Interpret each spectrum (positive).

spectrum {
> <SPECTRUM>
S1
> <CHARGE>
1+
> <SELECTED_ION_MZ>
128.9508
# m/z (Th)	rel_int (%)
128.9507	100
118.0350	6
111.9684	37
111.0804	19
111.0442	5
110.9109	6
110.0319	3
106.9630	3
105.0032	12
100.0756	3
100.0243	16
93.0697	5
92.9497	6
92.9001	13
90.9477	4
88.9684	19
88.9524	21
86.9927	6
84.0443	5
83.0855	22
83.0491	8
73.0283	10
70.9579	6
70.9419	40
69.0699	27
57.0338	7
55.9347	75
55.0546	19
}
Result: Reads as iron adduct ion (FeC2H3NO2+). Confidence 0.97. Retention time: 0.7 min.

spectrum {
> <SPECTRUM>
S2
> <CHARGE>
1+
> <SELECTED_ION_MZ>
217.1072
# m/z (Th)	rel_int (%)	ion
217.1058	48	C10H17O5+ (precursor)
199.0964	5	C10H15O4+
195.9120	4
189.1640	9
188.9244	17
183.9334	8
175.1485	16
173.0807	41	C8H13O4+
161.1321	31
155.0702	100	C8H11O3+
147.1166	22
147.0797	8
143.0859	4
133.1012	15
129.0697	52
129.0547	7	C6H9O3+
123.1169	6
121.1007	5	C9H13+
119.0854	7	C9H11+
111.0439	32	C6H7O2+
109.1013	21	C8H13+
95.0854	29	C7H11+
91.0549	5	C7H7+
84.9598	8
83.0854	6	C6H11+
83.0490	4
81.0699	5	C6H9+
55.0544	4	C4H7+
}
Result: Tentative composition C10H17O5+. This ion alone may not settle the call. Confidence 0.54. Retention time: 0.7 min.

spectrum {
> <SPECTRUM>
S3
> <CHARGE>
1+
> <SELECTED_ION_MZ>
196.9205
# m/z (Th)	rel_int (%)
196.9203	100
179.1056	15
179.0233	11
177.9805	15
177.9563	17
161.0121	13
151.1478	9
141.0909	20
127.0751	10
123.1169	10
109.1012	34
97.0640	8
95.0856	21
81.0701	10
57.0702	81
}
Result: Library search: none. No formula scored well. Retention time: 0.7 min.

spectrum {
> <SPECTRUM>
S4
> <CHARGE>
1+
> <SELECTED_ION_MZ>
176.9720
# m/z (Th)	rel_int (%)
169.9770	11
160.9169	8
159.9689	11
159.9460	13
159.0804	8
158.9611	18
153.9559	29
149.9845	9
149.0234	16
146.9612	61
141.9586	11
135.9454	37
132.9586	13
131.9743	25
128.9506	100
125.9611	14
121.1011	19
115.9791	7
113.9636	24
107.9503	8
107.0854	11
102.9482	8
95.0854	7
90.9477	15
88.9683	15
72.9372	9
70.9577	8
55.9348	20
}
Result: Reads as inorganic or metal-containing ion. Confidence 0.80. Retention time: 0.7 min.

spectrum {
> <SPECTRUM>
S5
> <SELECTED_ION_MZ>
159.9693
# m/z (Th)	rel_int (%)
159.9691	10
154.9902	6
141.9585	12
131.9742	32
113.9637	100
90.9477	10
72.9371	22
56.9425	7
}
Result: Reads as inorganic or metal-containing ion. Confidence 0.80. Retention time: 0.7 min.

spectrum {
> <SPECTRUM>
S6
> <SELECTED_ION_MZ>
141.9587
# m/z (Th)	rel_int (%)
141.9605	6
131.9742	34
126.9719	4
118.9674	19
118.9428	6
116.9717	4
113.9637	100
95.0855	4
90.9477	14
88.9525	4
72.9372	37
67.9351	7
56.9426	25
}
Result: Reads as inorganic or metal-containing ion. Confidence 0.80. Retention time: 0.7 min.

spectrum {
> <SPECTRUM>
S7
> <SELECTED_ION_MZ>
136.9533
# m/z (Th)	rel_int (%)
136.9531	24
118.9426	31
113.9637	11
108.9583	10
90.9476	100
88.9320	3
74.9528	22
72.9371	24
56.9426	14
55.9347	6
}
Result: Reads as inorganic or metal-containing ion. Confidence 0.80. Retention time: 0.7 min.

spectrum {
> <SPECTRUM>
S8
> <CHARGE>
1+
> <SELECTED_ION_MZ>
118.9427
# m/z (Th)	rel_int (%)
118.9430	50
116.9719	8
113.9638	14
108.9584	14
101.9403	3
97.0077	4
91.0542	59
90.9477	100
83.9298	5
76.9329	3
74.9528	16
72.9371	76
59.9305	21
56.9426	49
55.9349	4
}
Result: Reads as iron adduct ion (FeCH3O3+). Confidence 0.97. Retention time: 0.7 min.

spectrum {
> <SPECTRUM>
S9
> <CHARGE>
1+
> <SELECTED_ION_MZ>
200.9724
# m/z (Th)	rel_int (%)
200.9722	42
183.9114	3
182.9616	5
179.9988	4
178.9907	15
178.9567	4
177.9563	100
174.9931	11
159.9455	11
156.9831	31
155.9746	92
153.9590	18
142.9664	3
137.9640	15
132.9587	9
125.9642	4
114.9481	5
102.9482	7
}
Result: Reads as inorganic or metal-containing ion. Confidence 0.80. Retention time: 0.7 min.

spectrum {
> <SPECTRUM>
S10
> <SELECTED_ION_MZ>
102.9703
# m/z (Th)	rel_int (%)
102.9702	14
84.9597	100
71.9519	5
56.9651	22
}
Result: Reads as inorganic or metal-containing ion. Confidence 0.80. Retention time: 0.7 min.

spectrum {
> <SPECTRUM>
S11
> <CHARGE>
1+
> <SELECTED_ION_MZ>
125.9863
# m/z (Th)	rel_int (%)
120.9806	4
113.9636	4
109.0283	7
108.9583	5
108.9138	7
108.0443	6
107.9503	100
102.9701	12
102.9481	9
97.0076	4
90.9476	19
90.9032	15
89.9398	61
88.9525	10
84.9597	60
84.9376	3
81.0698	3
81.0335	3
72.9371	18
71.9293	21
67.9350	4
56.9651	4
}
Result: Reads as inorganic or metal-containing ion. Confidence 0.80. Retention time: 0.7 min.

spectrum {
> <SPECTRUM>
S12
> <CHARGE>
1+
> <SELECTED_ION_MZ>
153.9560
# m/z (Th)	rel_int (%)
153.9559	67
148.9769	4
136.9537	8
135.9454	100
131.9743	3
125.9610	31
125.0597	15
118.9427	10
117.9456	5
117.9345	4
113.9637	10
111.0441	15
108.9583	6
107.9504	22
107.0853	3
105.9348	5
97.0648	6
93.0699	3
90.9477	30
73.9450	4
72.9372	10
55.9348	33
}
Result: Reads as inorganic or metal-containing ion. Confidence 0.80. Retention time: 0.7 min.

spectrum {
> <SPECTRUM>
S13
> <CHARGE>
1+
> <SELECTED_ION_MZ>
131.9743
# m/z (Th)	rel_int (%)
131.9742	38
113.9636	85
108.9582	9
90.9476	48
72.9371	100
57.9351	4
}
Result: Reads as inorganic or metal-containing ion. Confidence 0.80. Retention time: 0.7 min.

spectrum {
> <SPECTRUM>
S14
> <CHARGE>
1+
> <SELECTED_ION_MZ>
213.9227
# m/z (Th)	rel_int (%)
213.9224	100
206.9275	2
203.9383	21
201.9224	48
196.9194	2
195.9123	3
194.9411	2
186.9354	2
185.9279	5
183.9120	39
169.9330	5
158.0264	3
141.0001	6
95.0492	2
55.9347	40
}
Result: Reads as inorganic or metal-containing ion. Confidence 0.80. Retention time: 0.7 min.

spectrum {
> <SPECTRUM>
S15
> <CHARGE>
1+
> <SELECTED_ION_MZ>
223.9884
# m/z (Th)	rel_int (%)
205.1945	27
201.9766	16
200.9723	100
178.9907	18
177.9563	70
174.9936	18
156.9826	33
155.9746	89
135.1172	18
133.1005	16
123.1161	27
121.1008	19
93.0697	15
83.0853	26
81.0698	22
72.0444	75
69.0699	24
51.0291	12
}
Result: Reads as inorganic or metal-containing ion. This scan alone may not settle the call. Confidence 0.78. Retention time: 0.7 min.

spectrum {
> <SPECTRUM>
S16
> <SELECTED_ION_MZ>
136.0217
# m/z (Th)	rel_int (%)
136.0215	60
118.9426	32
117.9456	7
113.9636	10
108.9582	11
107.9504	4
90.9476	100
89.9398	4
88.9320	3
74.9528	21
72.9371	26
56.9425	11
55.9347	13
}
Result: Reads as inorganic or metal-containing ion. Confidence 0.80. Retention time: 0.7 min.

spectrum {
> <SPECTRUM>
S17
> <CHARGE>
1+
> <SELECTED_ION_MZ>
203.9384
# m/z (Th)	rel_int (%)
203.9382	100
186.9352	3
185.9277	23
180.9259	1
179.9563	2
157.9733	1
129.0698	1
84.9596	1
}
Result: Reads as inorganic or metal-containing ion. Confidence 0.80. Retention time: 0.7 min.

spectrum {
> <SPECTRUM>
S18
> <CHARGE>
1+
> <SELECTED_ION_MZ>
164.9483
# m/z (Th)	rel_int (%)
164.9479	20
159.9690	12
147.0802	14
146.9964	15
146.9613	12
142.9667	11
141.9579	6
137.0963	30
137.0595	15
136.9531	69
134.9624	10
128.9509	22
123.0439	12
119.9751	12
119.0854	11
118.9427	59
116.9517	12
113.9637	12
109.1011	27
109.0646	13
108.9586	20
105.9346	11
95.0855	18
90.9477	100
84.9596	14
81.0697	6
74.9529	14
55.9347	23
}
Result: Reads as inorganic or metal-containing ion. Confidence 0.80. Retention time: 0.7 min.

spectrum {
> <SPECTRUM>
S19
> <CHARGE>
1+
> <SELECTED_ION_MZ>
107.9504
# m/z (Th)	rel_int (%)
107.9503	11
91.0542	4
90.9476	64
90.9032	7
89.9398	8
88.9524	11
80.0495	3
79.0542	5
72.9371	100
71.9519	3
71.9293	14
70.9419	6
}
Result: Reads as inorganic or metal-containing ion. Confidence 0.80. Retention time: 0.7 min.

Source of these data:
MS platform: Q Exactive
Method: LC-MS/MS, Q Exactive, DDA
Run type: blank
Title: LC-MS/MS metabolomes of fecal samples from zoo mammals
Keywords: Feces
MassIVE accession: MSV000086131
